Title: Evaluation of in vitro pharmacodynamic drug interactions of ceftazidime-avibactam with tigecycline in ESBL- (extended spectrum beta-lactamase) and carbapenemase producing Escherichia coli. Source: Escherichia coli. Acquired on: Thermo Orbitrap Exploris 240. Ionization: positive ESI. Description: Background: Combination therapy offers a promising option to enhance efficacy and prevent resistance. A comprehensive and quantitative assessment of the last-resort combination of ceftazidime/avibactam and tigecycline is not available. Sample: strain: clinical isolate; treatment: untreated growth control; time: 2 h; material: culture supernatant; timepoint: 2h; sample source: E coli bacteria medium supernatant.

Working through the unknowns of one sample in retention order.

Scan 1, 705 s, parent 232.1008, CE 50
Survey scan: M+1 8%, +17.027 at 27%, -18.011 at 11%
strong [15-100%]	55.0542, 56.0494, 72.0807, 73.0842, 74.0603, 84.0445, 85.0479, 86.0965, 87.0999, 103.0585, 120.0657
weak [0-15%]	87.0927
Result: Ion formula C9H15N2O5+; adduct and structure open. Class: Carboxylic acids and derivatives. What was isolated is the M+1 isotope of that ion. Confidence 0.98.

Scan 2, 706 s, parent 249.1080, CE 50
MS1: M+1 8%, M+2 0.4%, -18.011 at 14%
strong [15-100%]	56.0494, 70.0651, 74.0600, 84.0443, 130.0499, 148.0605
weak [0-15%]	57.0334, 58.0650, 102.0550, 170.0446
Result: Likely Thr-Glu, CC(O)C(N)C(=O)NC(CCC(=O)O)C(=O)O or a close isomer (C9H16N2O6, [M+H]+). Class: Carboxylic acids and derivatives. Confidence 0.72.
Peaks:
  148.0605 C5H10NO4+ (C4H7NO2 lost)
  130.0499 C5H8NO3+ (C4H9NO3 lost)
  102.0550 C4H8NO2+ (C5H9NO4 lost)
  84.0443 C4H6NO+ (C5H11NO5 lost)
  74.0600 C3H8NO+ (C6H9NO5 lost)
  70.0651 C4H8N+ (C5H9NO6 lost)
  58.0650 C3H8N+ (C6H9NO6 lost)
  57.0334 C3H5O+ (C6H12N2O5 lost)
  56.0494 C3H6N+ (C6H11NO6 lost)
Ranked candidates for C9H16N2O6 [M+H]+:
  Thr-Glu, CC(O)C(N)C(=O)NC(CCC(=O)O)C(=O)O 72%
  other 28%

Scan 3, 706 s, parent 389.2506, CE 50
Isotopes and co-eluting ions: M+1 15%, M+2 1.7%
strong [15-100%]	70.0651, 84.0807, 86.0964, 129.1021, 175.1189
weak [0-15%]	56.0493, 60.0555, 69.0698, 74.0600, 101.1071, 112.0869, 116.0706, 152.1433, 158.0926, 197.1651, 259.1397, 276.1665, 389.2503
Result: Tentatively Ile-Thr-Arg, CCC(C)C(N)C(=O)NC(C(=O)NC(CCCN=C(N)N)C(=O)O)C(C)O or a related isomer (C16H32N6O5, [M+H]+). Class: Polypeptides. Confidence 0.52.
Peaks:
  389.2503 C16H33N6O5+ precursor
  276.1665 C10H22N5O4+ (C6H11NO lost)
  259.1397 C10H19N4O4+ (C6H14N2O lost)
  197.1651 C11H21N2O+ (C5H12N4O4 lost)
  175.1189 C6H15N4O2+
  158.0926 C6H12N3O2+
  129.1021 C6H13N2O+
  116.0706 C5H10NO2+
  86.0964 C5H12N+
  84.0807 C5H10N+
  74.0600 C3H8NO+
  70.0651 C4H8N+
  69.0698 C5H9+
Ranked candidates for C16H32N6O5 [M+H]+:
  Ile-Thr-Arg, CCC(C)C(N)C(=O)NC(C(=O)NC(CCCN=C(N)N)C(=O)O)C(C)O 33%
  leucylthreonylarginine, CC(C)CC(N)C(=O)NC(C(=O)NC(CCCN=C(N)N)C(=O)O)C(C)O 3%
  other 64%

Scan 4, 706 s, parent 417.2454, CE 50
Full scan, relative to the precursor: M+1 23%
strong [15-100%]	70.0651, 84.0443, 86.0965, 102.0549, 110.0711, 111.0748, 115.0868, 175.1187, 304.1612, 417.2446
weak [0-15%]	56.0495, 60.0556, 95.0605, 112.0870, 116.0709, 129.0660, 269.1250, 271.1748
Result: Tentatively Glu-Arg-Leu, CC(C)CC(NC(=O)C(CCCN=C(N)N)NC(=O)C(N)CCC(=O)O)C(=O)O or a related isomer (C17H32N6O6, [M+H]+). Class: Polypeptides. Confidence 0.50.
Peaks:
  417.2446 C17H33N6O6+ precursor
  304.1612 C11H22N5O5+ (C6H11NO lost)
  269.1250 C11H17N4O4+ (C6H16N2O2 lost)
  175.1187 C6H15N4O2+
  129.0660 C5H9N2O2+
  116.0709 C5H10NO2+
  115.0868 C5H11N2O+
  112.0870 C5H10N3+
  110.0711 C5H8N3+
  102.0549 C4H8NO2+
  95.0605 C5H7N2+
  86.0965 C5H12N+
  84.0443 C4H6NO+
  70.0651 C4H8N+
  56.0495 C3H6N+

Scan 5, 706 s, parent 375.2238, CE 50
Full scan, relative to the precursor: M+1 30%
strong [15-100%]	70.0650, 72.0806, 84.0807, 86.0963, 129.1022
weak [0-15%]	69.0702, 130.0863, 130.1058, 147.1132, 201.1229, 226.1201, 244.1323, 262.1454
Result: Likely formula C16H30N4O6 ([M+H]+, ion C16H31N4O6+). Confidence 0.99.
Peaks:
  201.1229 C9H17N2O3+ (C7H14N2O3 lost)
  147.1132 C6H15N2O2+
  130.0863 C6H12NO2+
  129.1022 C6H13N2O+
  86.0963 C5H12N+
  84.0807 C5H10N+
  72.0806 C4H10N+
  70.0650 C4H8N+
Ranked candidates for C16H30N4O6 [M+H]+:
  isoleucylaspartyllysine, CCC(C)C(N)C(=O)NC(CC(=O)O)C(=O)NC(CCCCN)C(=O)O 24%
  leucylaspartyllysine, CC(C)CC(N)C(=O)NC(CC(=O)O)C(=O)NC(CCCCN)C(=O)O 7%
  other 69%

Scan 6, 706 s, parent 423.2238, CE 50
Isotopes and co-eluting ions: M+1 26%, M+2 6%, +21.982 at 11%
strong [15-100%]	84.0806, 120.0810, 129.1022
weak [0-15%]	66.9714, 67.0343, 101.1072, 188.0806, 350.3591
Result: Tentatively Lys-Phe-Glu, NCCCCC(N)C(=O)NC(Cc1ccccc1)C(=O)NC(CCC(=O)O)C(=O)O or a related isomer (C20H30N4O6, [M+H]+). Class: Polypeptides. Confidence 0.69.
Peaks:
  129.1022 C6H13N2O+
  120.0810 C8H10N+
  101.1072 C5H13N2+
  84.0806 C5H10N+
Ranked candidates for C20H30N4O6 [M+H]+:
  Lys-Phe-Glu, NCCCCC(N)C(=O)NC(Cc1ccccc1)C(=O)NC(CCC(=O)O)C(=O)O 69%
  other 31%

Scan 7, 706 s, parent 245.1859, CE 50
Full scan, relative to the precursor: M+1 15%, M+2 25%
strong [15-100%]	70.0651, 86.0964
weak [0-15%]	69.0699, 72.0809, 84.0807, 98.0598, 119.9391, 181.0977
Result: Tentatively H-Leu-Ile-OH, CCC(C)C(NC(=O)C(N)CC(C)C)C(=O)O or a related isomer (C12H24N2O3, [M+H]+). Class: Carboxylic acids and derivatives. Confidence 0.57.
Peaks:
  86.0964 C5H12N+ (C7H13NO3 lost)
  84.0807 C5H10N+ (C7H15NO3 lost)
  70.0651 C4H8N+ (C8H17NO3 lost)
  69.0699 C5H9+ (C7H16N2O3 lost)

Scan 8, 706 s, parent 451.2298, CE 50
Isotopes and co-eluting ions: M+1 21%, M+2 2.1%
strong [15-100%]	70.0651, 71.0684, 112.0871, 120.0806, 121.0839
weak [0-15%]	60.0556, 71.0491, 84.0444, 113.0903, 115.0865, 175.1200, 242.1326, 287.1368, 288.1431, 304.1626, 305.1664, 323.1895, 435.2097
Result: Tentatively Arg-Glu-Phe, NC(N)=NCCCC(N)C(=O)NC(CCC(=O)O)C(=O)NC(Cc1ccccc1)C(=O)O or a related isomer (C20H30N6O6, [M+H]+). Confidence 0.52.
Peaks:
  288.1431 C13H22NO6+ (C7H9N5 lost)
  120.0806 C8H10N+
  112.0871 C5H10N3+
  84.0444 C4H6NO+
  71.0491 C4H7O+
  70.0651 C4H8N+
